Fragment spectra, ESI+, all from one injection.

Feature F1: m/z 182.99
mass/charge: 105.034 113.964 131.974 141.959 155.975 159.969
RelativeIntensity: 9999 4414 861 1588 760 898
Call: Likely inorganic or metal-containing ion. Confidence 0.80. RT 7.0 min.

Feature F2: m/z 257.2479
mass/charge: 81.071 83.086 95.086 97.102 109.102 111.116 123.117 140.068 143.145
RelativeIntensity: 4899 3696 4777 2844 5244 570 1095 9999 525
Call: Small ions: 111.116 C8H15+, 97.102 C7H13+, 83.086 C6H11+. Formula: undetermined. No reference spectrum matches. RT 7.0 min.

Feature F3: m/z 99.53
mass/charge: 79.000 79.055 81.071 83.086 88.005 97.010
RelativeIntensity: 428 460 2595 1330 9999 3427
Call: Formula: undetermined. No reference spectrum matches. RT 7.1 min.

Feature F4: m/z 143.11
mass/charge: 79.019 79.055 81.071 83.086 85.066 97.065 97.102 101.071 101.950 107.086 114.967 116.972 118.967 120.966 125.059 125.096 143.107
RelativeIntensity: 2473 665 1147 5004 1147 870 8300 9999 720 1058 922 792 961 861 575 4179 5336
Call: Formula: undetermined. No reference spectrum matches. RT 7.1 min.

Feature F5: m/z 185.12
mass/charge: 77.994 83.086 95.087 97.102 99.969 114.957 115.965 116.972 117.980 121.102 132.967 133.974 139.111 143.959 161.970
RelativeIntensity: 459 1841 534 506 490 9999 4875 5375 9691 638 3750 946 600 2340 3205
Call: Likely inorganic or metal-containing ion. Confidence 0.80. RT 7.1 min.

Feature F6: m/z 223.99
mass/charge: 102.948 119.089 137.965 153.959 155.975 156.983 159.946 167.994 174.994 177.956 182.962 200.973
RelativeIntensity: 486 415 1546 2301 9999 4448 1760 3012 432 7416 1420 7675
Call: Likely inorganic or metal-containing ion. Confidence 0.80. RT 7.2 min.

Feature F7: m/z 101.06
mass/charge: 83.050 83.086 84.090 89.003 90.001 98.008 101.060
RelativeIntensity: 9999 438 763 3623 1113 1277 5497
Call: Small ions: 83.050 C5H7O+. Formula: undetermined. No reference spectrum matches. RT 7.2 min.

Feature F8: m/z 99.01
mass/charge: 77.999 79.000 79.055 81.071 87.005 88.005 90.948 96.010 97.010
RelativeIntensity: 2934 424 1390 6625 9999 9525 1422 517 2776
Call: Formula: undetermined. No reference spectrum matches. RT 7.2 min.

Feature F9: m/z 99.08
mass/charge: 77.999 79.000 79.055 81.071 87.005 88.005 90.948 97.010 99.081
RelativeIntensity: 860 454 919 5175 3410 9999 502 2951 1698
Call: Small ions: 81.071 C6H9+. Formula: undetermined. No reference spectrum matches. RT 7.2 min.

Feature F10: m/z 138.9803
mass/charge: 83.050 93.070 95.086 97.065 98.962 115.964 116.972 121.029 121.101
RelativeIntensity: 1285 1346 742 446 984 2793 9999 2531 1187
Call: Reads as nickel adduct ion (NiC4H5N2+). Confidence 0.85. RT 7.2 min.

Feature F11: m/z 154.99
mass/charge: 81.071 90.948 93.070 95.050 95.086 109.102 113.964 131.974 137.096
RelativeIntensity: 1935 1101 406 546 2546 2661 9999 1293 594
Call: Reads as iron adduct ion (FeC4H7N2O+). Confidence 0.92. RT 7.2 min.

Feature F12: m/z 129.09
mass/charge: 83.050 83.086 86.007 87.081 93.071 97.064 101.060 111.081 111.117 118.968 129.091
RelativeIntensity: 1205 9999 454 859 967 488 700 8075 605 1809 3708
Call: Small ions: 111.081 C7H11O+, 101.060 C5H9O2+, 87.081 C5H11O+, 83.086 C6H11+, 83.050 C5H7O+. Formula: undetermined. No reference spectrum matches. RT 7.3 min.

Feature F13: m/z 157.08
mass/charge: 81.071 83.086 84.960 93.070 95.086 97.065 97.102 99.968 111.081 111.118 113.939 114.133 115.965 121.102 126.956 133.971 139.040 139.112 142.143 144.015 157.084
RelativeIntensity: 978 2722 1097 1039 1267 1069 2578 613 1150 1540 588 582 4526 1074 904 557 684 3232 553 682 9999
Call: Small ions: 121.102 C9H13+, 97.102 C7H13+, 95.086 C7H11+, 93.070 C7H9+, 83.086 C6H11+, 81.071 C6H9+. Formula: undetermined. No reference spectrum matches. RT 7.3 min.

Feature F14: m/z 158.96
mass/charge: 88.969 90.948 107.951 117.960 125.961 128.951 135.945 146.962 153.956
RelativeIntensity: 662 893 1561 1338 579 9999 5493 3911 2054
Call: Likely inorganic or metal-containing ion. Confidence 0.80. RT 7.3 min.

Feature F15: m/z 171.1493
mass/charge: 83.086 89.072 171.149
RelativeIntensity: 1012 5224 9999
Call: Small ions: 89.072 C3H9N2O+, 83.086 C6H11+. Formula: undetermined. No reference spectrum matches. RT 7.3 min.

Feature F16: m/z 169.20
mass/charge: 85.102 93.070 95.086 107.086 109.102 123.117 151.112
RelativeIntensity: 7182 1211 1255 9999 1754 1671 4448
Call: Possibly a dimer of the ion at 85.102. Formula: undetermined. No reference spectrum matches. RT 7.3 min.

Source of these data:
Acquired on: Q Exactive
Preparation in this study: 137 standards mixed equimolar at 10 uM, serial 1:10 dilutions to 100 pM; analysed on a Q Exactive, injected in triplicate on different days.
Material: mixture of 137 standard compounds
Method: Q Exactive
Run type: standard
Dose: 100 nM
Title: 137 Standarts QE No Background
MassIVE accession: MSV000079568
